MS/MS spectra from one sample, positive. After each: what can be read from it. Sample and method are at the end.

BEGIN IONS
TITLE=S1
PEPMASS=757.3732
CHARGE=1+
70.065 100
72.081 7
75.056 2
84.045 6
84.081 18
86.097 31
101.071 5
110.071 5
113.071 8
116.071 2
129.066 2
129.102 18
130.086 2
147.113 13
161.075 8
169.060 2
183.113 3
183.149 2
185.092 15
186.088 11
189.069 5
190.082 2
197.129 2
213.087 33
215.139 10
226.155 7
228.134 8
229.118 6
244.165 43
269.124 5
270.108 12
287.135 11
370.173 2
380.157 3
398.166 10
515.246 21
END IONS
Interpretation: Tentative composition C32H53N8O13+. Class: Polypeptides. RT = 147 s.
Assigned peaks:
70.065 = C4H8N+
72.081 = C4H10N+
84.045 = C4H6NO+
84.081 = C5H10N+
86.097 = C5H12N+
101.071 = C4H9N2O+
110.071 = C5H8N3+
113.071 = C5H9N2O+
147.113 = C6H15N2O2+
185.092 = C8H13N2O3+
186.088 = C7H12N3O3+
189.069 = C15H9+
213.087 = C9H13N2O4+
215.139 = C10H19N2O3+
226.155 = C11H20N3O2+
228.134 = C10H18N3O3+
229.118 = C10H17N2O4+
244.165 = C11H22N3O3+
270.108 = C11H16N3O5+

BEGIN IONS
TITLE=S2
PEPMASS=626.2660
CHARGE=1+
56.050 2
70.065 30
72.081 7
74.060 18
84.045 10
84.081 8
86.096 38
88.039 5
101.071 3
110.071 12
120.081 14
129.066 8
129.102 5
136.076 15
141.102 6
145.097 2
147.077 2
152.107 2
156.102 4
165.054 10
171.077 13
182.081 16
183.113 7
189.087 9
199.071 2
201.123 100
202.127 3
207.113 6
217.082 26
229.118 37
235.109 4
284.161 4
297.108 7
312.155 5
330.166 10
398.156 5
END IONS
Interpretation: Tentatively CC(C)CC(NC(=O)C(N)CC(=O)O)C(=O)NC(C(=O)NC(CC(=O)O)C(=O)NC(Cc1ccc(O)cc1)C(=O)O)C(C)O or a related isomer (C27H39N5O12, [M+H]+). Class: Polypeptides. RT = 148 s.
Assigned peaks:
70.065 = C4H8N+
72.081 = C4H10N+
74.060 = C3H8NO+
84.045 = C4H6NO+
84.081 = C5H10N+
86.096 = C5H12N+
88.039 = C3H6NO2+
110.071 = C5H8N3+
120.081 = C8H10N+
129.066 = C5H9N2O2+
136.076 = C8H10NO+
141.102 = C7H13N2O+
156.102 = C8H14NO2+
165.054 = C9H9O3+
171.077 = C7H11N2O3+
182.081 = C9H12NO3+
183.113 = C9H15N2O2+
189.087 = C7H13N2O4+
201.123 = C9H17N2O3+
207.113 = C11H15N2O2+
217.082 = C8H13N2O5+
229.118 = C10H17N2O4+
284.161 = C13H22N3O4+
297.108 = C13H17N2O6+
312.155 = C14H22N3O5+
330.166 = C14H24N3O6+
398.156 = C17H24N3O8+
Candidates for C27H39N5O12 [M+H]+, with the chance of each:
CC(C)CC(NC(=O)C(N)CC(=O)O)C(=O)NC(C(=O)NC(CC(=O)O)C(=O)NC(Cc1ccc(O)cc1)C(=O)O)C(C)O 0.52
something else 0.48

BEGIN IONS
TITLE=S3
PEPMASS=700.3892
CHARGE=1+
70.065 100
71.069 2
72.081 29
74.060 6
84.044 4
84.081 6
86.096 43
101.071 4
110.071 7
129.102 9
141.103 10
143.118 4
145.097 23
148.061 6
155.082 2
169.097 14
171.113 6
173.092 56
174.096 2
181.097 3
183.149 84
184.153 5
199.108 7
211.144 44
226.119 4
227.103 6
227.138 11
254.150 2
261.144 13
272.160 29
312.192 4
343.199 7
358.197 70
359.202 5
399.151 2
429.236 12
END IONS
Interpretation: Ion C31H54N7O11+, likely [M+H]+ of C31H53N7O11; structure open. RT = 148 s.
Assigned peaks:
70.065 = C4H8N+
72.081 = C4H10N+
74.060 = C3H8NO+
84.081 = C5H10N+
86.096 = C5H12N+
110.071 = C5H8N3+
141.103 = C7H13N2O+
143.118 = C7H15N2O+
145.097 = C6H13N2O2+
148.061 = C5H10NO4+
169.097 = C8H13N2O2+
171.113 = C8H15N2O2+
173.092 = C7H13N2O3+
183.149 = C10H19N2O+
199.108 = C9H15N2O3+
211.144 = C11H19N2O2+
226.119 = C10H16N3O3+
227.103 = C10H15N2O4+
227.138 = C11H19N2O3+
261.144 = C11H21N2O5+
272.160 = C12H22N3O4+
429.236 = C19H33N4O7+
Candidates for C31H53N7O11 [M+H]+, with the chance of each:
CC(C)CC(NC(=O)C1CCCN1C(=O)C(C)NC(=O)C(NC(=O)C(C)NC(=O)C(N)C(C)O)C(C)C)C(=O)NC(CCC(=O)O)C(=O)O (in silico) 0.13
something else 0.87

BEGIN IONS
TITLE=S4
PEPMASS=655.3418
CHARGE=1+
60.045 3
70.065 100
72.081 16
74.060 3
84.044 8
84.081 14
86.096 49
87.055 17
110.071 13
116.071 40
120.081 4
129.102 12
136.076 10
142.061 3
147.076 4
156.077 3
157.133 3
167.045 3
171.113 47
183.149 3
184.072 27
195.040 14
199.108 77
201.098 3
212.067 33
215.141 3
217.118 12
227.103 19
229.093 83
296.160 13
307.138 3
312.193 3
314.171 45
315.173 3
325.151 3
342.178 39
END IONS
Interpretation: Tentative composition C28H47N8O10+. Class: Polypeptides. RT = 148 s.
Assigned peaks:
70.065 = C4H8N+
72.081 = C4H10N+
84.044 = C4H6NO+
84.081 = C5H10N+
86.096 = C5H12N+
87.055 = C3H7N2O+
110.071 = C5H8N3+
116.071 = C5H10NO2+
136.076 = C8H10NO+
171.113 = C8H15N2O2+
184.072 = C7H10N3O3+
195.040 = C8H7N2O4+
199.108 = C9H15N2O3+
212.067 = C8H10N3O4+
217.118 = C9H17N2O4+
227.103 = C10H15N2O4+
229.093 = C8H13N4O4+
296.160 = C14H22N3O4+
314.171 = C14H24N3O5+
342.178 = C14H24N5O5+

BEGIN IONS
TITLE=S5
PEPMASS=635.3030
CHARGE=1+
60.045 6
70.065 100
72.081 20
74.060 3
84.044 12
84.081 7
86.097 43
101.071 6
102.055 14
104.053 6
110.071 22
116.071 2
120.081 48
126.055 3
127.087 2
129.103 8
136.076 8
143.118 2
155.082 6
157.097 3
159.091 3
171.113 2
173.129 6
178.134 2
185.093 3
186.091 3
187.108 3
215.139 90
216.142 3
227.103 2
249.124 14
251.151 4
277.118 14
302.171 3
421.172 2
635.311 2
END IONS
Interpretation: Tentative composition C29H43N6O10+. A better scan would help confirm this. RT = 148 s.
Assigned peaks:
60.045 = C2H6NO+
70.065 = C4H8N+
72.081 = C4H10N+
84.044 = C4H6NO+
84.081 = C5H10N+
86.097 = C5H12N+
101.071 = C4H9N2O+
102.055 = C4H8NO2+
110.071 = C5H8N3+
120.081 = C8H10N+
136.076 = C8H10NO+
155.082 = C7H11N2O2+
173.129 = C8H17N2O2+
215.139 = C10H19N2O3+
249.124 = C13H17N2O3+
277.118 = C14H17N2O4+
635.311 = precursor

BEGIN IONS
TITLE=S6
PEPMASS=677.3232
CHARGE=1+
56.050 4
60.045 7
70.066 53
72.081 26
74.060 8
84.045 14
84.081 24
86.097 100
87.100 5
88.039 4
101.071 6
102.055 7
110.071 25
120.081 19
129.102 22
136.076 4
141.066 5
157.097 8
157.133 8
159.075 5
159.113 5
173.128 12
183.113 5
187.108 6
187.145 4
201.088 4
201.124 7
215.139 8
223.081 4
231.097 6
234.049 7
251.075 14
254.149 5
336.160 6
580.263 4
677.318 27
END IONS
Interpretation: By mass alone: 159.113 C7H15N2O2+, 157.097 C7H13N2O2+, 120.081 C8H10N+, 110.071 C5H8N3+, 102.055 C4H8NO2+, 101.071 C4H9N2O+, 86.097 C5H12N+, 84.081 C5H10N+, 84.045 C4H6NO+, 74.060 C3H8NO+, 72.081 C4H10N+, 70.066 C4H8N+, 60.045 C2H6NO+. Possible markers: 120.081 (phenylalanine immonium), 110.071 (histidine immonium), 86.097 (leucine or isoleucine immonium). Tentative formulas, best first: C29H49N4O14+, score 0.14. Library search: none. RT = 149 s

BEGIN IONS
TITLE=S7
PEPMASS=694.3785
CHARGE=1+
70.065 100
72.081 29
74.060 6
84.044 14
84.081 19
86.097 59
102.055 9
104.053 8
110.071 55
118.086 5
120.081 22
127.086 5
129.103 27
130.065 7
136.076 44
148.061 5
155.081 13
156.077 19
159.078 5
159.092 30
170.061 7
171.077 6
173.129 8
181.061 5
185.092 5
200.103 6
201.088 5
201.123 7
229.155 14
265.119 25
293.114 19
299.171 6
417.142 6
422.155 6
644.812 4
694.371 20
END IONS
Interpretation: By mass alone: 173.129 C8H17N2O2+, 171.077 C7H11N2O3+, 159.092 C10H11N2+, 156.077 C6H10N3O2+, 155.081 C7H11N2O2+, 136.076 C8H10NO+, 130.065 C9H8N+, 120.081 C8H10N+, 110.071 C5H8N3+, 102.055 C4H8NO2+, 86.097 C5H12N+, 84.081 C5H10N+, 84.044 C4H6NO+, 74.060 C3H8NO+, 72.081 C4H10N+, 70.065 C4H8N+. Possible markers: 159.092 (tryptophan immonium), 136.076 (tyrosine immonium), 120.081 (phenylalanine immonium). Formula: undetermined. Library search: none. RT = 149 s

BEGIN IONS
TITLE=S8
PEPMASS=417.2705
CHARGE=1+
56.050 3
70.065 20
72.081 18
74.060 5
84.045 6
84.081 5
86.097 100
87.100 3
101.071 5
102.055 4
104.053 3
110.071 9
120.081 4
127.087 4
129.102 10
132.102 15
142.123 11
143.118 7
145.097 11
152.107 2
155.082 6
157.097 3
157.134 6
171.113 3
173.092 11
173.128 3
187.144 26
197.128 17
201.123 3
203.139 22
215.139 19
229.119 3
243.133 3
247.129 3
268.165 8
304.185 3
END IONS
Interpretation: Ion C19H37N4O6+, likely [M+H]+ of C19H36N4O6; structure open. RT = 149 s.
Assigned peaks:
70.065 = C4H8N+
72.081 = C4H10N+
74.060 = C3H8NO+
84.045 = C4H6NO+
84.081 = C5H10N+
86.097 = C5H12N+
101.071 = C4H9N2O+
102.055 = C4H8NO2+
110.071 = C5H8N3+
120.081 = C8H10N+
132.102 = C6H14NO2+
142.123 = C8H16NO+
143.118 = C7H15N2O+
145.097 = C6H13N2O2+
155.082 = C7H11N2O2+
157.134 = C8H17N2O+
173.092 = C7H13N2O3+
187.144 = C9H19N2O2+
197.128 = C10H17N2O2+
203.139 = C9H19N2O3+
215.139 = C10H19N2O3+
268.165 = C13H22N3O3+ (loss of C6H15NO3)

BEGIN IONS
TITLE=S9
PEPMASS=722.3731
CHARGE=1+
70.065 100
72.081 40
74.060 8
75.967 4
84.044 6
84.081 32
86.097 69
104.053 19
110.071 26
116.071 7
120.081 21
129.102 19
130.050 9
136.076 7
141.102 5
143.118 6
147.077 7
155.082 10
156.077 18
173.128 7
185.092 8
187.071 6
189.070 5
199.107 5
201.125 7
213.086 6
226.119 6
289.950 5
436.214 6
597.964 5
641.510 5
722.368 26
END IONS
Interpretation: By mass alone: 156.077 C6H10N3O2+, 155.082 C7H11N2O2+, 147.077 C5H11N2O3+, 143.118 C7H15N2O+, 136.076 C8H10NO+, 130.050 C5H8NO3+, 120.081 C8H10N+, 116.071 C5H10NO2+, 110.071 C5H8N3+, 86.097 C5H12N+, 84.081 C5H10N+, 84.044 C4H6NO+, 74.060 C3H8NO+, 72.081 C4H10N+, 70.065 C4H8N+. Possible markers: 120.081 (phenylalanine immonium), 110.071 (histidine immonium), 86.097 (leucine or isoleucine immonium). Formula: undetermined. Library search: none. RT = 150 s

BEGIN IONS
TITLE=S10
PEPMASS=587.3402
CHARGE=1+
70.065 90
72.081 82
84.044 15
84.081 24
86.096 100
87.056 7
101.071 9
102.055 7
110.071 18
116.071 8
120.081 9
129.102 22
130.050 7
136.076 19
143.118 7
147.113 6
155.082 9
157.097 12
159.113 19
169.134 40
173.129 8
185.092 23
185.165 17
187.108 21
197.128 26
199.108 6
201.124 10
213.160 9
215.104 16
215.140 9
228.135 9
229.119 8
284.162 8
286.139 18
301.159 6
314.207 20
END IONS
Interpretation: Ion C26H47N6O9+, likely [M+H]+ of C26H46N6O9; structure open. A better scan would help confirm this. RT = 150 s.
Assigned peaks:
70.065 = C4H8N+
72.081 = C4H10N+
84.044 = C4H6NO+
84.081 = C5H10N+
86.096 = C5H12N+
87.056 = C3H7N2O+
101.071 = C4H9N2O+
102.055 = C4H8NO2+
110.071 = C5H8N3+
116.071 = C5H10NO2+
120.081 = C8H10N+
130.050 = C5H8NO3+
136.076 = C8H10NO+
143.118 = C7H15N2O+
147.113 = C6H15N2O2+
155.082 = C7H11N2O2+
157.097 = C7H13N2O2+
159.113 = C7H15N2O2+
169.134 = C9H17N2O+
173.129 = C8H17N2O2+
185.092 = C8H13N2O3+
185.165 = C10H21N2O+
187.108 = C8H15N2O3+
197.128 = C10H17N2O2+
199.108 = C9H15N2O3+
201.124 = C9H17N2O3+
213.160 = C11H21N2O2+
215.140 = C10H19N2O3+
228.135 = C10H18N3O3+
229.119 = C10H17N2O4+
286.139 = C12H20N3O5+
314.207 = C15H28N3O4+

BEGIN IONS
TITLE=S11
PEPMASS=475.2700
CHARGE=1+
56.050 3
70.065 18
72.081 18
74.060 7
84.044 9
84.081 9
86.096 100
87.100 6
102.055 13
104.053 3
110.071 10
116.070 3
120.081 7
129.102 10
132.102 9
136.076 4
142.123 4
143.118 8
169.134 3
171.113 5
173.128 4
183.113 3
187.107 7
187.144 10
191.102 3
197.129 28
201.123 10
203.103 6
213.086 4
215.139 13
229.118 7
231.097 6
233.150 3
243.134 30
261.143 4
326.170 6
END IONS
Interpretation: Tentative composition C28H35N4O3+. This ion alone may not settle the call. RT = 150 s.
Assigned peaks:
70.065 = C4H8N+
72.081 = C4H10N+
74.060 = C3H8NO+
84.044 = C4H6NO+
84.081 = C5H10N+
86.096 = C5H12N+
102.055 = C4H8NO2+
110.071 = C5H8N3+
120.081 = C8H10N+
132.102 = C6H14NO2+
142.123 = C8H16NO+
143.118 = C7H15N2O+
171.113 = C8H15N2O2+
173.128 = C8H17N2O2+
187.107 = C8H15N2O3+
187.144 = C9H19N2O2+
197.129 = C10H17N2O2+
201.123 = C9H17N2O3+
215.139 = C10H19N2O3+

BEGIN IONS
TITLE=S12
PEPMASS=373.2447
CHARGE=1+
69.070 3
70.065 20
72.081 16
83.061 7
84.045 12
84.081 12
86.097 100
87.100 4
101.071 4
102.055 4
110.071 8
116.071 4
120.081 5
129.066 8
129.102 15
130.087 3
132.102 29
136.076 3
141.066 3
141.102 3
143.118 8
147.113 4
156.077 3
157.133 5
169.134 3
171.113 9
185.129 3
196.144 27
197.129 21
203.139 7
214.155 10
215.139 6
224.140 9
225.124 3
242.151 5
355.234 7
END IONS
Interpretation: Tentatively Gln-Leu-Ile, CCC(C)C(NC(=O)C(CC(C)C)NC(=O)C(N)CCC(N)=O)C(=O)O or a related isomer (C17H32N4O5, [M+H]+). RT = 150 s.
Assigned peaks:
70.065 = C4H8N+
72.081 = C4H10N+
83.061 = C4H7N2+
84.045 = C4H6NO+
84.081 = C5H10N+
86.097 = C5H12N+
101.071 = C4H9N2O+
102.055 = C4H8NO2+
110.071 = C5H8N3+
120.081 = C8H10N+
129.066 = C5H9N2O2+
132.102 = C6H14NO2+
143.118 = C7H15N2O+
157.133 = C8H17N2O+
171.113 = C8H15N2O2+
196.144 = C10H18N3O+ (loss of C7H15NO4)
197.129 = C10H17N2O2+ (loss of C7H16N2O3)
203.139 = C9H19N2O3+ (loss of C8H14N2O2)
214.155 = C10H20N3O2+ (loss of C7H13NO3)
215.139 = C10H19N2O3+ (loss of C7H14N2O2)
224.140 = C11H18N3O2+ (loss of C6H15NO3)
242.151 = C11H20N3O3+ (loss of C6H13NO2)
355.234 = C17H31N4O4+ (loss of H2O)
Candidates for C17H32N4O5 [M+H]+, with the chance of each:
Gln-Ile-Leu, CCC(C)C(NC(=O)C(N)CCC(N)=O)C(=O)NC(CC(C)C)C(=O)O 0.08
Gln-Leu-Ile, CCC(C)C(NC(=O)C(CC(C)C)NC(=O)C(N)CCC(N)=O)C(=O)O 0.05
Gln-Leu-Leu, CC(C)CC(NC(=O)C(CC(C)C)NC(=O)C(N)CCC(N)=O)C(=O)O 0.05
something else 0.82

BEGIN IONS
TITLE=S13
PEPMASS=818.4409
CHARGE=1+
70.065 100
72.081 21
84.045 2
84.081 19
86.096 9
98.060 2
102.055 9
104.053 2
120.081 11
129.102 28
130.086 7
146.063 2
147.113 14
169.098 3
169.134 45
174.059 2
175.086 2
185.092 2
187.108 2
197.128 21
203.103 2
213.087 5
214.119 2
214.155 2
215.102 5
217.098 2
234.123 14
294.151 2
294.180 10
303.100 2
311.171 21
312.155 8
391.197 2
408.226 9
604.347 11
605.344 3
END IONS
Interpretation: Tentatively CC(C)C(N)C(=O)NC(CC(=O)O)C(=O)N1CCCC1C(=O)NC(C(=O)NC(CC(N)=O)C(=O)NC(Cc1ccccc1)C(=O)NC(CCCCN)C(=O)O)C(C)C or a related isomer (C38H59N9O11, [M+H]+). RT = 151 s.
Assigned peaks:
70.065 = C4H8N+
72.081 = C4H10N+
84.081 = C5H10N+
86.096 = C5H12N+
102.055 = C4H8NO2+
120.081 = C8H10N+
130.086 = C6H12NO2+
147.113 = C6H15N2O2+
169.134 = C9H17N2O+
197.128 = C10H17N2O2+
213.087 = C9H13N2O4+
215.102 = C9H15N2O4+
234.123 = C12H16N3O2+
312.155 = C14H22N3O5+
Candidates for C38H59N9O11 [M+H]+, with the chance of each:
CC(C)C(N)C(=O)NC(CC(=O)O)C(=O)N1CCCC1C(=O)NC(C(=O)NC(CC(N)=O)C(=O)NC(Cc1ccccc1)C(=O)NC(CCCCN)C(=O)O)C(C)C 0.62
something else 0.38

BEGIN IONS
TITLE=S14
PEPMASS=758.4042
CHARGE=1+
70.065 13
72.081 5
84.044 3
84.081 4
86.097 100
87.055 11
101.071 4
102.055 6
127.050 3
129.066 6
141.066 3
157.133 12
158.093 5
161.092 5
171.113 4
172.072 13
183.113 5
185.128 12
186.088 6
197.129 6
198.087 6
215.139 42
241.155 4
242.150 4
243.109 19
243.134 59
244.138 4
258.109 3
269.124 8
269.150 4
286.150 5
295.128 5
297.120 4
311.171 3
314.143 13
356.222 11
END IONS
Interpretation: Tentative composition C32H56N9O12+. RT = 152 s.
Assigned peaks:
70.065 = C4H8N+
72.081 = C4H10N+
86.097 = C5H12N+
87.055 = C3H7N2O+
102.055 = C4H8NO2+
129.066 = C5H9N2O2+
157.133 = C8H17N2O+
158.093 = C6H12N3O2+
161.092 = C6H13N2O3+
172.072 = C6H10N3O3+
183.113 = C9H15N2O2+
185.128 = C9H17N2O2+
186.088 = C7H12N3O3+
197.129 = C10H17N2O2+
198.087 = C8H12N3O3+
215.139 = C10H19N2O3+
243.109 = C9H15N4O4+
243.134 = C11H19N2O4+
269.124 = C11H17N4O4+
295.128 = C14H19N2O5+
356.222 = C22H30NO3+

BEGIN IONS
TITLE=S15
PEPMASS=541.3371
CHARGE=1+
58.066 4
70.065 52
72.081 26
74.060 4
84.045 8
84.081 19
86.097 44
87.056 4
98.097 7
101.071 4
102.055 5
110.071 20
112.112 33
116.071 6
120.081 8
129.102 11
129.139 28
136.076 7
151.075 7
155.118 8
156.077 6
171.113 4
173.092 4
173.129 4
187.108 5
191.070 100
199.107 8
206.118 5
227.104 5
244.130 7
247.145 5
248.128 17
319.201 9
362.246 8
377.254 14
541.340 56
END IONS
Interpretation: Ion C30H45N4O5+, likely [M+H]+ of C30H44N4O5; structure open. RT = 153 s.
Assigned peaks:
58.066 = C3H8N+
70.065 = C4H8N+
72.081 = C4H10N+
74.060 = C3H8NO+
84.045 = C4H6NO+
84.081 = C5H10N+
86.097 = C5H12N+
98.097 = C6H12N+
102.055 = C4H8NO2+
110.071 = C5H8N3+
112.112 = C7H14N+
116.071 = C5H10NO2+
120.081 = C8H10N+
129.139 = C7H17N2+
136.076 = C8H10NO+
151.075 = C9H11O2+
155.118 = C8H15N2O+
156.077 = C6H10N3O2+
171.113 = C8H15N2O2+
173.092 = C7H13N2O3+
187.108 = C8H15N2O3+
191.070 = C11H11O3+
199.107 = C9H15N2O3+
206.118 = C12H16NO2+
227.104 = C10H15N2O4+
244.130 = C10H18N3O4+
247.145 = C14H19N2O2+
248.128 = C14H18NO3+
319.201 = C18H27N2O3+
377.254 = C20H33N4O3+ (loss of C10H12O2)
541.340 = precursor
Candidates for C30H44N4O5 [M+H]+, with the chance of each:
COc1ccc(C=CC(=O)NCCCNCCCCNCCCNC(=O)CCc2ccc(O)cc2)cc1OC (in silico) 0.06
COc1ccc(C=CC(=O)NCCCNCCCCN(CCCN)C(=O)CCc2ccc(O)cc2)cc1OC (in silico) 0.04
something else 0.90

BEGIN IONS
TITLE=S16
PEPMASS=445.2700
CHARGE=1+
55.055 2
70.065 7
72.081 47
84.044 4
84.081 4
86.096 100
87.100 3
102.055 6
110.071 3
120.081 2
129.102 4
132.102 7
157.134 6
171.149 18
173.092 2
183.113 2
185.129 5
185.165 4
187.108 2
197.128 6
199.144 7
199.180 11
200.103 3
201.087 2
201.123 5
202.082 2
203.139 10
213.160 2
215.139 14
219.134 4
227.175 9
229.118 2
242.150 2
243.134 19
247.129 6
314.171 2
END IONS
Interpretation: By mass alone: 171.149 C9H19N2O+, 157.134 C8H17N2O+, 132.102 C6H14NO2+, 102.055 C4H8NO2+, 86.096 C5H12N+, 72.081 C4H10N+, 70.065 C4H8N+. Possible markers: 86.096 (leucine or isoleucine immonium). Tentative formulas, best first: C25H37N2O5+, score 0.49. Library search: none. RT = 153 s

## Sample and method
Species: Mus musculus
Instrument: Q Exactive
Sample: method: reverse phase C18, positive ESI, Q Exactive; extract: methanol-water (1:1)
Title: ABX 3D Mouse Plates 1-16
Tags: 3DMouse
